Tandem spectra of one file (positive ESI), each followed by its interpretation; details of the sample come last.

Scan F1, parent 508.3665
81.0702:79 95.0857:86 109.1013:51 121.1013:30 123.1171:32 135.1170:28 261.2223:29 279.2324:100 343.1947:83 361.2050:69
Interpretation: Likely formula C26H50O6S ([M+NH4]+, ion C26H54NO6S+). Confidence 0.81. Observed at 411 s.
Peaks:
81.0702: C6H9+
95.0857: C7H11+
109.1013: C8H13+
121.1013: C9H13+
123.1171: C9H15+
135.1170: C10H15+
261.2223: C18H29O+
279.2324: C18H31O2+

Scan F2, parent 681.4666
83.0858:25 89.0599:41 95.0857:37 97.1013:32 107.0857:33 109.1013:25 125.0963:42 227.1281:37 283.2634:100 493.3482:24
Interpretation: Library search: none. No confident formula. Low-mass fragments fit 109.1013 C8H13+, 107.0857 C8H11+, 97.1013 C7H13+, 95.0857 C7H11+, 89.0599 C4H9O2+, 83.0858 C6H11+. Commonly read as 89.0599 (polyethylene glycol unit), though other structures fit. Observed at 411 s.

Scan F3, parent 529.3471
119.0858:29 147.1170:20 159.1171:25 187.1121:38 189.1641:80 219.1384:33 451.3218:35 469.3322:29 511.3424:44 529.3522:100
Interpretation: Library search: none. No confident formula. Low-mass fragments fit 159.1171 C12H15+, 147.1170 C11H15+, 119.0858 C9H11+. Observed at 411 s.

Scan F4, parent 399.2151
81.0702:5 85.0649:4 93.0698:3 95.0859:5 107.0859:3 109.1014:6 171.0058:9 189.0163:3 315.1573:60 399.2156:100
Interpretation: Likely formula C22H32O5 ([M+Na]+, ion C22H32NaO5+). Confidence 0.76. Observed at 412 s.
Peaks:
81.0702: C6H9+
85.0649: C5H9O+
93.0698: C7H9+
95.0859: C7H11+
107.0859: C8H11+
109.1014: C8H13+
189.0163: C8H6NaO4+
315.1573: C17H24NaO4+ (C5H8O lost)
399.2156: C22H32NaO5+ (precursor)

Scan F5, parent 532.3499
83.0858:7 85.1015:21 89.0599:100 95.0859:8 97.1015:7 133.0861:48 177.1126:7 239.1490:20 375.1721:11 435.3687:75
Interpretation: [M+NH4]+ of C24H50O9S; a weak lead is CCCCCCCCCCCCCCOCCOCCOCCOCCOCCOS(=O)(=O)O or something close to it. Confidence 0.69. Observed at 413 s.
Possible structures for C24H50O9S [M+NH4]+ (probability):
0.69 CCCCCCCCCCCCCCOCCOCCOCCOCCOCCOS(=O)(=O)O
0.31 other
Peaks:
83.0858: C6H11+
85.1015: C6H13+
89.0599: C4H9O2+
95.0859: C7H11+
97.1015: C7H13+
133.0861: C6H13O3+
177.1126: C8H17O4+
239.1490: C10H23O6+
435.3687: C24H51O6+ (H3NO3S lost)

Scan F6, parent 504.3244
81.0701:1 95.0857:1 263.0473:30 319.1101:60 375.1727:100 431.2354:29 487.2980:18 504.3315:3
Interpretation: [M+NH4]+ of C29H43O4P; best candidate, uncertain: CC(C)(C)c1cc2c(c(C(C)(C)C)c1)OP(=O)(O)Oc1c(cc(C(C)(C)C)cc1C(C)(C)C)C2. Confidence 0.63. Observed at 413 s.
Possible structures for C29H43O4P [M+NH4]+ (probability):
0.63 CC(C)(C)c1cc2c(c(C(C)(C)C)c1)OP(=O)(O)Oc1c(cc(C(C)(C)C)cc1C(C)(C)C)C2
0.37 other
Peaks:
263.0473: C13H12O4P+
319.1101: C17H20O4P+
375.1727: C21H28O4P+
431.2354: C25H36O4P+ (C4H11N lost)
487.2980: C29H44O4P+ (NH3 lost)

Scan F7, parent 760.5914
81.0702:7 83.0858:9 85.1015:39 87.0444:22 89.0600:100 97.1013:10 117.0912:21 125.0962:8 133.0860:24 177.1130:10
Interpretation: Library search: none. No confident formula. Low-mass fragments fit 133.0860 C6H13O3+, 117.0912 C6H13O2+, 97.1013 C7H13+, 89.0600 C4H9O2+, 87.0444 C4H7O2+, 85.1015 C6H13+, 83.0858 C6H11+, 81.0702 C6H9+. Commonly read as 133.0860 (polyethylene glycol unit), 89.0600 (polyethylene glycol unit), though other structures fit. Observed at 414 s.

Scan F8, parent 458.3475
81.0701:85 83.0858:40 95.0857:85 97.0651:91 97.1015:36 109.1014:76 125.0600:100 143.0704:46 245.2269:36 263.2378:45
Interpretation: Likely formula C25H44O6 ([M+NH4]+, ion C25H48NO6+). Confidence 0.81. Observed at 415 s.
Peaks:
81.0701: C6H9+
83.0858: C6H11+
95.0857: C7H11+
97.0651: C6H9O+
97.1015: C7H13+
109.1014: C8H13+
125.0600: C7H9O2+
143.0704: C7H11O3+
245.2269: C18H29+
263.2378: C18H31O+

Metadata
Source given for the study: Homo sapiens
Mass spectrometer: Q Exactive
Study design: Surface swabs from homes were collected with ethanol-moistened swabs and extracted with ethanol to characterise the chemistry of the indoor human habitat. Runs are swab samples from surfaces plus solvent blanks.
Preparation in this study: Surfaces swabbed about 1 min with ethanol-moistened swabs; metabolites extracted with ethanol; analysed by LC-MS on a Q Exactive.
Sample: setting: house; extract: ethanol; material: surface swab
Project: Homechem LCMS data
